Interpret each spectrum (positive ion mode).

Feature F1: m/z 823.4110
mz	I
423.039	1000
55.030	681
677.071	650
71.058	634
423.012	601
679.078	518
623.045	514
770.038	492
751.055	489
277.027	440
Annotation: Fragments with one fitting formula: 55.030 C2H3N2+. It comes off at 155 s.

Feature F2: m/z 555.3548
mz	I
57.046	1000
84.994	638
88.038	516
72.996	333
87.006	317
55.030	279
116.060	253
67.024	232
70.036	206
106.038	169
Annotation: Fragments with one fitting formula: 88.038 C3H6NO2+, 55.030 C2H3N2+. It comes off at 155 s.

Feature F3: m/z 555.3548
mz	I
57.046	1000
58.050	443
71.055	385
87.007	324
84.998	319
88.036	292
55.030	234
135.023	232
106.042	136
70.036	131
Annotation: Fragments with one fitting formula: 87.007 C3H3O3+, 57.046 C2H5N2+, 55.030 C2H3N2+. It comes off at 155 s.

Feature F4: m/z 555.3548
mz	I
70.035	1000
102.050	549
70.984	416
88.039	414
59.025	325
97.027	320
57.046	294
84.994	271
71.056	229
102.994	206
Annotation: Fragments with one fitting formula: 88.039 C3H6NO2+, 57.046 C2H5N2+. It comes off at 153 s.

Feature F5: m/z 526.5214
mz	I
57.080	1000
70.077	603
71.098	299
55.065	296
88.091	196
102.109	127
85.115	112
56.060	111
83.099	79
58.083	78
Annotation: The ion is C33H68NO3+. A better scan would help confirm this. Much of the strong signal is not assigned to this ion. It comes off at 149 s.

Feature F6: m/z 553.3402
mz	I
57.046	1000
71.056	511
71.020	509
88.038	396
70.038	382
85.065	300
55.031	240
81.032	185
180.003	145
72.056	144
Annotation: Fragments with one fitting formula: 88.038 C3H6NO2+, 57.046 C2H5N2+. It comes off at 152 s.

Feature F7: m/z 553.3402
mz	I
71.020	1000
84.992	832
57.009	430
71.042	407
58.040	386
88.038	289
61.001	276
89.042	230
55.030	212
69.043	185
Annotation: Fragments with one fitting formula: 88.038 C3H6NO2+, 69.043 C3H5N2+, 55.030 C2H3N2+. It comes off at 151 s.

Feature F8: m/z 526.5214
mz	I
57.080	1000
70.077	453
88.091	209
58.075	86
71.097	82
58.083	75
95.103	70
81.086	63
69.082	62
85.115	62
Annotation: The ion is C33H68NO3+. A better scan would help confirm this. Much of the strong signal is not assigned to this ion. It comes off at 149 s.

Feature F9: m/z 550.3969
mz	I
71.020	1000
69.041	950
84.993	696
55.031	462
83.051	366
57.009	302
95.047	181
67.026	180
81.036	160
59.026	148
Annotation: Ion formula probably C28H56NO9+. A better scan would help confirm this. Much of the strong signal is not assigned to this ion. It comes off at 155 s.

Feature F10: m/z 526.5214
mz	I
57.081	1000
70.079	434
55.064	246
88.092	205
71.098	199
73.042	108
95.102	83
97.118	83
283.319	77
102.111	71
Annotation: The ion is C33H68NO3+. A better scan would help confirm this. Much of the strong signal is not assigned to this ion. It comes off at 150 s.

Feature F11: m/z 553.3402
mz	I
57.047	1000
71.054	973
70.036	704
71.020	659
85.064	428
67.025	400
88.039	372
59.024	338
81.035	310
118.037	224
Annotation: Fragments with one fitting formula: 88.039 C3H6NO2+. It comes off at 153 s.

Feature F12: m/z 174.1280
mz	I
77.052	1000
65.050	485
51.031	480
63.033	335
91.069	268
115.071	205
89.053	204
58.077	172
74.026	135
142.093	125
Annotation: The ion is C12H16N+. A better scan would help confirm this. Much of the strong signal is not assigned to this ion. It comes off at 149 s.

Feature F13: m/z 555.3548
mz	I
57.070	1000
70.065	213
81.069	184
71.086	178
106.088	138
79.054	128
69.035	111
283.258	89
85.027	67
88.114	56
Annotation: Fragments with one fitting formula: 71.086 C5H11+, 70.065 C4H8N+, 57.070 C4H9+. It comes off at 156 s.

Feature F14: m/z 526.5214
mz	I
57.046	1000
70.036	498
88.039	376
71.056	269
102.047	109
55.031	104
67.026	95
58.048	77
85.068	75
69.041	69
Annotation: The ion is C33H68NO3+. A better scan would help confirm this. Much of the strong signal is not assigned to this ion. It comes off at 155 s.

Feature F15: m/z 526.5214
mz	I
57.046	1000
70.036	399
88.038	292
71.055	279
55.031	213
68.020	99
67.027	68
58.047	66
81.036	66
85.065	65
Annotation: The ion is C33H68NO3+. A better scan would help confirm this. Much of the strong signal is not assigned to this ion. It comes off at 153 s.

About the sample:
Sample origin: Antarctic bacteria
Acquired on: Agilent QTOF
Study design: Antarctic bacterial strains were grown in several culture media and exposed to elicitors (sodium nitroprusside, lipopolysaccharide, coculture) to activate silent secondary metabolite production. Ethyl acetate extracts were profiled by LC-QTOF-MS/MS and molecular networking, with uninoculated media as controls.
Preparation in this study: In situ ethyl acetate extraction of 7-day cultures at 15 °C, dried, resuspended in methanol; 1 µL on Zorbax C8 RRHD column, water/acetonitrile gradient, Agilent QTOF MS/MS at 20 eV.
Medium: ES
Data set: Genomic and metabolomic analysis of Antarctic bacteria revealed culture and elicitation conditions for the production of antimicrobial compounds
